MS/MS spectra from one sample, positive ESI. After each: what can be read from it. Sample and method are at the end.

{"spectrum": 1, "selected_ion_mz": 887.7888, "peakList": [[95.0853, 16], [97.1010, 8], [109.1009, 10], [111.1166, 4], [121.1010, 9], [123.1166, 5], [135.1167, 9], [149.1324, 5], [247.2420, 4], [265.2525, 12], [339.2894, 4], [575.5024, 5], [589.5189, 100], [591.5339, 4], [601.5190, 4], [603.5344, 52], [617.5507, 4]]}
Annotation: Ion formula probably C56H104NO6+. Retention time: 21.1 min. Energy setting: 30.

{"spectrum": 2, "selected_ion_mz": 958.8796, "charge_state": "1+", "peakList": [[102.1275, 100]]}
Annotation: Composition C61H116NO6+; not identified further. This scan alone may not settle the call. Retention time: 21.1 min. Energy setting: 30.

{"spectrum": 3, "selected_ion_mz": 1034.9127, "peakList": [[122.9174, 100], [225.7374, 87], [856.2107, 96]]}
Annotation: Ion formula probably C67H120NO6+. This scan alone may not settle the call. Much of the strong signal is not assigned to this ion. Retention time: 21.1 min. Energy setting: 30.

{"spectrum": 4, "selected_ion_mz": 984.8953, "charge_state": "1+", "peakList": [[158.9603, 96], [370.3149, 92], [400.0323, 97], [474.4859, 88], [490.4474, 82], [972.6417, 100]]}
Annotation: Ion formula probably C63H118NO6+. Much of the strong signal is not assigned to this ion. Retention time: 21.1 min. Energy setting: 30.

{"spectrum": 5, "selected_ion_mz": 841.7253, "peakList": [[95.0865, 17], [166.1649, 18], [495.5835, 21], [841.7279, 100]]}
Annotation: Composition C52H98NaO6+; not identified further. Another ion of the same compound would help confirm this. Retention time: 21.1 min. Energy setting: 30.

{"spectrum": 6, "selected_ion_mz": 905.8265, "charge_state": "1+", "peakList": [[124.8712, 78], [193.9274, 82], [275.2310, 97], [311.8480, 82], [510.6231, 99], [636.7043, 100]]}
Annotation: Ion formula probably C56H109N2O6+. Another ion of the same compound would help confirm this. Retention time: 21.1 min. Energy setting: 30.

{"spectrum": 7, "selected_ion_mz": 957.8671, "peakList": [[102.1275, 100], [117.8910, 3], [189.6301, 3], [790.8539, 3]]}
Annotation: Ion formula probably C61H114NO6+. The selected precursor is its M+1 isotope peak. Retention time: 21.1 min. Energy setting: 30.

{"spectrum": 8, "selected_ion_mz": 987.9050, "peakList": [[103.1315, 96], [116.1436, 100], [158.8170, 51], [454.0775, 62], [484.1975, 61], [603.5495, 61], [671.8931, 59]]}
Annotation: Ion formula probably C62H119N2O6+. Another ion of the same compound would help confirm this. Retention time: 21.1 min. Energy setting: 30.

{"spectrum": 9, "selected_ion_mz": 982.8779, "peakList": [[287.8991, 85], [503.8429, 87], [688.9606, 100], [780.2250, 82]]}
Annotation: Ion formula probably C63H116NO6+. This scan alone may not settle the call. Much of the strong signal is not assigned to this ion. Retention time: 21.1 min. Energy setting: 30.

{"spectrum": 10, "selected_ion_mz": 732.5469, "peakList": [[89.0596, 100, "C4H9O2+"], [133.0857, 79, "C6H13O3+"], [354.0154, 42], [547.9550, 42], [652.8819, 47]]}
Annotation: Likely formula C36H74O13 ([M+NH4]+, ion C36H78NO13+). Retention time: 21.1 min. Energy setting: 30.
Chance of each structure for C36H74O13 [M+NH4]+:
- CCCCCCCCCCCCOCCOCCOCCOCCOCCOCCOCCOCCOCCOCCOCCOCCO (0.26)
- not listed (0.74)

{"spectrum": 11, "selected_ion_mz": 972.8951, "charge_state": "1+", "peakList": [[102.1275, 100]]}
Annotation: Ion formula probably C62H118NO6+. Retention time: 21.1 min. Energy setting: 30.

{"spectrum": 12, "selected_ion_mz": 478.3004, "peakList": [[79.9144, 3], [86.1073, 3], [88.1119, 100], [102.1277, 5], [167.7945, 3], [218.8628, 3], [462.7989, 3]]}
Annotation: Low-mass fragments fit 102.1277 C6H16N+, 88.1119 C5H14N+. Ranked ion formulas (unconfirmed): C23H44NO9+ (score 0.40, explains 57%). Retention time: 21.1 min. Energy setting: 30.

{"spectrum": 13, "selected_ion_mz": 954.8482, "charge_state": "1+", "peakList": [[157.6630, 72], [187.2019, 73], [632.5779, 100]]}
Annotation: Ion formula probably C61H112NO6+. This scan alone may not settle the call. Much of the strong signal is not assigned to this ion. Retention time: 21.1 min. Energy setting: 30.

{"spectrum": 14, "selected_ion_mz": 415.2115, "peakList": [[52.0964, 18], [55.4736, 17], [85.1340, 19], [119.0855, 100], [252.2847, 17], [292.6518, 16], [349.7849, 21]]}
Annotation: Ion formula probably C24H31O6+. Much of the strong signal is not assigned to this ion. Retention time: 21.1 min. Energy setting: 30.

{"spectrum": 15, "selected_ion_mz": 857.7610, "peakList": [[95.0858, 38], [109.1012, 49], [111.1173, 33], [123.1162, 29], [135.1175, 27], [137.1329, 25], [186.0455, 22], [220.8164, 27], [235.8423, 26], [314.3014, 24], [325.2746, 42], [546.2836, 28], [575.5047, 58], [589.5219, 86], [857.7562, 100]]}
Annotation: Ion formula probably C55H101O6+. Another ion of the same compound would help confirm this. Retention time: 21.1 min. Energy setting: 30.

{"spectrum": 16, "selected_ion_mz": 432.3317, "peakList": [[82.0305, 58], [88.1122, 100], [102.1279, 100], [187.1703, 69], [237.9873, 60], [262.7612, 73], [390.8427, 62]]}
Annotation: Ion formula probably C23H46NO6+. This scan alone may not settle the call. Retention time: 21.1 min. Energy setting: 30.

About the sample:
Organism: Caenorhabditis elegans
Mass spectrometer: Thermo Orbitrap ID-X Tribrid
Study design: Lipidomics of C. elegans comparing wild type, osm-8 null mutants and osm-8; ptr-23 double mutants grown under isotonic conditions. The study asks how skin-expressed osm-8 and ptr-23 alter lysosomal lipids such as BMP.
Material: whole worms (day 1 adults)
Time: day 1 adult
Method: positive mode lipidomics, C18
Genotype: wild type
Medium: NGM plates with OP50, 51 mM NaCl
Data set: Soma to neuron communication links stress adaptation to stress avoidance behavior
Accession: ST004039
